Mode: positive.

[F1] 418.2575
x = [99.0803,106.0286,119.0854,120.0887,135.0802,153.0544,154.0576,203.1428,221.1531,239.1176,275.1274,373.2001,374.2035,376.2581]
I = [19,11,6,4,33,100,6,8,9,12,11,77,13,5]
label = ["C6H11O+","C6H4NO+","C9H11+","","C9H11O+","C8H9O3+","","C14H19O+","C14H21O2+","","C16H19O4+","C22H29O5+","",""]
ID: Ion formula probably C24H36NO5+. This ion alone may not settle the call. Estimated probability 0.80. RT = 5.5 min

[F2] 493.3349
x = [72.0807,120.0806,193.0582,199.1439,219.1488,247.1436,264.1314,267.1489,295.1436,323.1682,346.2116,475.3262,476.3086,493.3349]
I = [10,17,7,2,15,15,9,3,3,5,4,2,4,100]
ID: Ion formula probably C28H46NO6+. What was isolated is the M+1 isotope of that ion. RT = 5.5 min

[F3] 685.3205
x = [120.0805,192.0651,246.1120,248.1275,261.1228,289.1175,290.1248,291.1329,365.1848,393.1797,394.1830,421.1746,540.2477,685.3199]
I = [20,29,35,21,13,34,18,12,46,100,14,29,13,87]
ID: Low-mass fragments fit 120.0805 C8H10N+. RT = 5.6 min

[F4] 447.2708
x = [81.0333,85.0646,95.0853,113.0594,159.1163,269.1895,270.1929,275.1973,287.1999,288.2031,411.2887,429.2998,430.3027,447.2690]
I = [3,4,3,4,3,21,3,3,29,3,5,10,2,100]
label = ["C5H5O+","C5H9O+","C7H11+","C6H9O2+","C12H15+","","","C16H28NaO2+","C19H27O2+","","","","","precursor"]
ID: Ion formula probably C24H40NaO6+. This ion alone may not settle the call. Estimated probability 0.62. RT = 5.6 min

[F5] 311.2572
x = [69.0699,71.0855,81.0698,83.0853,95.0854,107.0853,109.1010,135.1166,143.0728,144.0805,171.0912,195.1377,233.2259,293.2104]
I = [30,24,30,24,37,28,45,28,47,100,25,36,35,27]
label = ["C5H9+","C5H11+","C6H9+","C6H11+","C7H11+","C8H11+","C8H13+","C10H15+","","","","C12H19O2+","C17H29+",""]
ID: Ion formula C19H35O3+; adduct and structure open. Estimated probability 0.94. RT = 5.6 min

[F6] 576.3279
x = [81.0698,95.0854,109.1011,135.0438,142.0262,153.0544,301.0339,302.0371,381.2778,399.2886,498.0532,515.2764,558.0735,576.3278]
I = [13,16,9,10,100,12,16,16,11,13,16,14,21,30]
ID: Low-mass fragments fit 153.0544 C8H9O3+, 109.1011 C8H13+, 95.0854 C7H11+, 81.0698 C6H9+. RT = 5.6 min

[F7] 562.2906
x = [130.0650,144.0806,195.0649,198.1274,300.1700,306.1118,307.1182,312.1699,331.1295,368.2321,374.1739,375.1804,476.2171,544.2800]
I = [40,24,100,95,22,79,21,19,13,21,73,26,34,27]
label = ["C9H8N+","C10H10N+","C10H11O4+","C14H16N+","C17H22N3O2+","C19H16NO3+","","C18H22N3O2+","","C22H30N3O2+","C24H24NO3+","C21H27O6+","C27H30N3O5+","C32H38N3O5+"]
ID: Likely formula C32H39N3O6 ([M+H]+, ion C32H40N3O6+). Estimated probability 0.82. RT = 5.6 min

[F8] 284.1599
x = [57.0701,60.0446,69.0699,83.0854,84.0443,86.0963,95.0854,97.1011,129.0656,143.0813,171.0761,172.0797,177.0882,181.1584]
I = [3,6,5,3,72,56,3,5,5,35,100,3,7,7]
label = ["","C2H6NO+","C5H9+","","C4H6NO+","C5H12N+","","C7H13+","C5H9N2O2+","C6H11N2O2+","C7H11N2O3+","","","C12H21O+"]
ID: Ion formula probably C13H22N3O4+. Estimated probability 0.58. RT = 5.7 min

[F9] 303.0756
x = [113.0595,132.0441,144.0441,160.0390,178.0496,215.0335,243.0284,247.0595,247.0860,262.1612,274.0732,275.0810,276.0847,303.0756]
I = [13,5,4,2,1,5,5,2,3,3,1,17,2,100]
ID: Likely formula C18H10N2O3 ([M+H]+, ion C18H11N2O3+). RT = 5.7 min

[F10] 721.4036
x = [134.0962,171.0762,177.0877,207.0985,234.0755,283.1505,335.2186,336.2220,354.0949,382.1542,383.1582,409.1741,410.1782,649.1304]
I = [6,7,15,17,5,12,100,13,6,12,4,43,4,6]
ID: Low-mass fragments fit 171.0762 C7H11N2O3+, 134.0962 C9H12N+. RT = 5.7 min

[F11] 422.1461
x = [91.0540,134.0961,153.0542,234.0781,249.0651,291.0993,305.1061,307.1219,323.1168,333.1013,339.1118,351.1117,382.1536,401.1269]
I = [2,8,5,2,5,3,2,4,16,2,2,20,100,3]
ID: Formula candidates: C15H31NNaO7P2+ (score 0.27, explains 96%). Low-mass fragments fit 153.0542 C8H9O3+, 134.0961 C9H12N+. RT = 5.8 min

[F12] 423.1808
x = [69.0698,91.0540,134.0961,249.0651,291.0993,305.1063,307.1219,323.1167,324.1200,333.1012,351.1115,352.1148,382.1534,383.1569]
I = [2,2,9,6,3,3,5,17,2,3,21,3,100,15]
label = ["","","C9H12N+","C15H9N2O2+","","","C22H15N2+","C22H15N2O+","","","C23H15N2O2+","","C24H20N3O2+",""]
ID: Ion formula probably C26H23N4O2+. This ion alone may not settle the call. Estimated probability 0.63. RT = 5.8 min

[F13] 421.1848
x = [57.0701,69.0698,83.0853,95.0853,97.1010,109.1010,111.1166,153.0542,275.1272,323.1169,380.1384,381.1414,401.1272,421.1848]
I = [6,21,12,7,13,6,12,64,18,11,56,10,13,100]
label = ["C4H9+","C5H9+","C6H11+","C7H11+","C7H13+","C8H13+","C8H15+","C8H9O3+","C16H19O4+","","","","","precursor"]
ID: Likely formula C22H28O8 ([M+H]+, ion C22H29O8+). Estimated probability 0.80. RT = 5.8 min.
Chance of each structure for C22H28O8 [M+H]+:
Emerone A, Cc1oc(=O)c2c(c1C)OC1(C)C(O)C(=O)C3(O)C(C)(C)C(=O)CC3(O)C(C)C1C2, p=0.19
Aspertetranone C, Cc1oc(=O)c2c(c1C)OC1(C)C(C2)C(C)C2(O)CC(=O)C(C)(C)C(=O)C2(O)C1O, p=0.13
something else, p=0.68

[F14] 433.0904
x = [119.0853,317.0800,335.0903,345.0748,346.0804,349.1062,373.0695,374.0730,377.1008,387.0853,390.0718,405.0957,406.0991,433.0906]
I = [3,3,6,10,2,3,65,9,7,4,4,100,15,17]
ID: Formula candidates: C24H17O8+ (score 0.50, explains 82%); C16H21N2O10S+ (score 0.47, explains 84%). Assuming C24H17O8+: peaks explained: 405.0957 C23H17O7+, 377.1008 C22H17O6+, 373.0695 C22H13O6+, 345.0748 C21H13O5+, 335.0903 C20H15O5+. Losses from the precursor: CO to 405.0957, C2H4O2 to 373.0695. RT = 5.8 min

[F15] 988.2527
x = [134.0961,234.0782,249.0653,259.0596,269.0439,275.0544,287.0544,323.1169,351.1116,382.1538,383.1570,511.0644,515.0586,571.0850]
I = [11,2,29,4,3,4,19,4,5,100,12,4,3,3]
label = ["C9H12N+","","C15H9N2O2+","C14H11O5+","","","C15H11O6+","","","C24H20N3O2+","","C28H15O10+","",""]
ID: Ion formula probably C54H42N3O16+. This ion alone may not settle the call. Estimated probability 0.56. RT = 5.9 min

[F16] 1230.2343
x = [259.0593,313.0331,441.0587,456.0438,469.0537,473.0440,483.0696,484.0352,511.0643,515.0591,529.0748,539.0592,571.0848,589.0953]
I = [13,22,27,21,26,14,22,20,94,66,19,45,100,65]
label = ["C14H11O5+","C16H9O7+","","","","","C27H15O9+","C18H14NO15+","C28H15O10+","C27H15O11+","","","",""]
ID: Ion formula C60H48NO28+; adduct and structure open. Class: Naphthopyrans. This ion alone may not settle the call. Estimated probability 0.98. RT = 5.9 min

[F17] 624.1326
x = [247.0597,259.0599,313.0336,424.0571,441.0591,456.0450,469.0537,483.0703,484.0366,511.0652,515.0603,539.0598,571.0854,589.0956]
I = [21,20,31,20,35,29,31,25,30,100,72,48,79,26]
label = ["C13H11O5+","C14H11O5+","C16H9O7+","","C25H13O8+","","","C27H15O9+","","C28H15O10+","C27H15O11+","C29H15O11+","C30H19O12+","C30H21O13+"]
ID: [M+NH4]+ of C30H22O14; probably Xanthoepocin 130120, COC12OC1(C13OC1(OC)C(=O)c1cc4cc(C)oc(=O)c4c(O)c1C3O)C(O)c1c(cc3cc(C)oc(=O)c3c1O)C2=O or a near isomer. Estimated probability 0.85. RT = 5.9 min.
Chance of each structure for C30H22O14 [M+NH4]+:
Xanthoepocin 130120, COC12OC1(C13OC1(OC)C(=O)c1cc4cc(C)oc(=O)c4c(O)c1C3O)C(O)c1c(cc3cc(C)oc(=O)c3c1O)C2=O, p=0.37
something else, p=0.63

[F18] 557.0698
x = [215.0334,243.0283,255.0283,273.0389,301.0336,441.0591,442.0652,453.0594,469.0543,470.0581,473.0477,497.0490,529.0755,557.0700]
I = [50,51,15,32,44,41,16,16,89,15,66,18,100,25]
label = ["C12H7O4+","C13H7O5+","","C14H9O6+","C15H9O7+","C25H13O8+","","","","","","","C28H17O11+","precursor"]
ID: Likely formula C29H16O12 ([M+H]+, ion C29H17O12+). Estimated probability 0.78. RT = 5.9 min

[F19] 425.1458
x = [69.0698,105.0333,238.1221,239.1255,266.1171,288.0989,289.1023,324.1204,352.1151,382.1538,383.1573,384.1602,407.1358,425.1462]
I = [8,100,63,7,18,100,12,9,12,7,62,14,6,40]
label = ["C5H9+","C7H5O+","C16H16NO+","","C17H16NO2+","C17H15NNaO2+","","","","","","","C24H20N2NaO3+","precursor"]
ID: Likely formula C24H22N2O4 ([M+Na]+, ion C24H22N2NaO4+). This ion alone may not settle the call. Estimated probability 0.90. RT = 5.9 min

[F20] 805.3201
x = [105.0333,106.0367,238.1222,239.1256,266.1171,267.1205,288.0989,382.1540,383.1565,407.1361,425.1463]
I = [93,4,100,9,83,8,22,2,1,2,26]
label = ["C7H5O+","","C16H16NO+","","C17H16NO2+","","C16H16O5+•","","","",""]
ID: Ion formula probably C48H45N4O8+. This ion alone may not settle the call. Estimated probability 0.53. RT = 5.9 min

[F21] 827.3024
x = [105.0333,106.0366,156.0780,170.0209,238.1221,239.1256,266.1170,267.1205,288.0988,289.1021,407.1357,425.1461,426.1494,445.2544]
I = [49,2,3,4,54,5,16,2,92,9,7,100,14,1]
label = ["C7H5O+","","","","C16H16NO+","","C17H16NO2+","","C17H15NNaO2+","","C24H20N2NaO3+","","",""]
ID: Likely formula C24H22N2O4 ([2M+Na]+, ion C48H44N4NaO8+). This ion alone may not settle the call. Estimated probability 0.89. RT = 5.9 min

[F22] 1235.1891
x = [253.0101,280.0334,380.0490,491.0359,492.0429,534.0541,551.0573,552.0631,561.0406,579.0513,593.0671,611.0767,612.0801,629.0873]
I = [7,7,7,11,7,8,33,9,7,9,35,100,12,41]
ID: Ion formula C60H44NaO28+; adduct and structure open. This ion alone may not settle the call. Much of the strong signal is not assigned to this ion. RT = 5.9 min

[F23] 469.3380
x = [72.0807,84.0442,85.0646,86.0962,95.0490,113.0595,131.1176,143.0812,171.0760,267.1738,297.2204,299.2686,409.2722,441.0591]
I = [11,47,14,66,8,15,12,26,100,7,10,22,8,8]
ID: Formula candidates: C24H45N4O5+ (score 0.11, explains 80%). Low-mass fragments fit 171.0760 C7H11N2O3+, 143.0812 C6H11N2O2+, 131.1176 C6H15N2O+, 113.0595 C6H9O2+, 95.0490 C6H7O+, 86.0962 C5H12N+, 85.0646 C5H9O+, 84.0442 C4H6NO+, 72.0807 C4H10N+. RT = 5.9 min

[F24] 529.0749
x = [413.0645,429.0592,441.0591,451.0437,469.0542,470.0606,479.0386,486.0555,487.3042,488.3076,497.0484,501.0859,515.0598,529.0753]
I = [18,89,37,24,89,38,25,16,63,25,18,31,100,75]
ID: Formula candidates: C20H21N2O13S+ (score 0.34, explains 72%). Losses from the precursor: CH4O to 497.0484, C2H4O2 to 469.0542. RT = 6.0 min

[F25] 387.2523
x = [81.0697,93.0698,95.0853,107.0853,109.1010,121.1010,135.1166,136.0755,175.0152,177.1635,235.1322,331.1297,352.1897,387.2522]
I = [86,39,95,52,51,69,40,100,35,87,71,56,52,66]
label = ["C6H9+","C7H9+","C7H11+","C8H11+","C8H13+","C9H13+","C10H15+","","","C13H21+","C14H19O3+","","","precursor"]
ID: Ion formula probably C24H35O4+. Estimated probability 0.88. RT = 6.0 min

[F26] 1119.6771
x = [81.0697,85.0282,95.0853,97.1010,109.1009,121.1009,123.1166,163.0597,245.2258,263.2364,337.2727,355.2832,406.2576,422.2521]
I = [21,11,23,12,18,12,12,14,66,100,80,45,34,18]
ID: Low-mass fragments fit 163.0597 C6H11O5+, 123.1166 C9H15+, 121.1009 C9H13+, 109.1009 C8H13+, 97.1010 C7H13+, 95.0853 C7H11+, 85.0282 C4H5O2+, 81.0697 C6H9+. RT = 6.0 min

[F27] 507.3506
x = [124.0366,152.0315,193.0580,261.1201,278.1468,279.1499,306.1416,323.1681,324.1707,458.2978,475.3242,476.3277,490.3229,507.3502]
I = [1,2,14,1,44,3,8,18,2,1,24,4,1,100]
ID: Formula candidates: C25H48N4NaO5+ (score 0.12, explains 80%). Losses from the precursor: CH4O to 475.3242. RT = 6.1 min

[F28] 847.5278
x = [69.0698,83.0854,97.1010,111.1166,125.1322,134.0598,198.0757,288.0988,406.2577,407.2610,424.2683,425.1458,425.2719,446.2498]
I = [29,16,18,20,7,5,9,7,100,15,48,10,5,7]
label = ["C5H9+","C6H11+","C7H13+","C8H15+","C9H17+","C8H8NO+","C9H12NO4+","","C23H36NO5+","","C23H38NO6+","C23H23NO7+•","",""]
ID: Ion formula probably C46H75N2O12+. This ion alone may not settle the call. Estimated probability 0.69. RT = 6.1 min

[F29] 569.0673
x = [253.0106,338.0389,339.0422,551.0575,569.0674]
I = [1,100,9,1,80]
label = ["","C16H11NaO7+•","","","precursor"]
ID: Likely formula C28H18O12 ([M+Na]+, ion C28H18NaO12+). This ion alone may not settle the call. Estimated probability 0.70. RT = 6.1 min

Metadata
Study organism: Alternaria
Acquired on: Q Exactive
Time: 3 weeks
Method: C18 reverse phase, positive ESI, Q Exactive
Extract: ethyl acetate
Material: fungal culture extract
Dataset: Chemical and Genetic Fungal Diversity
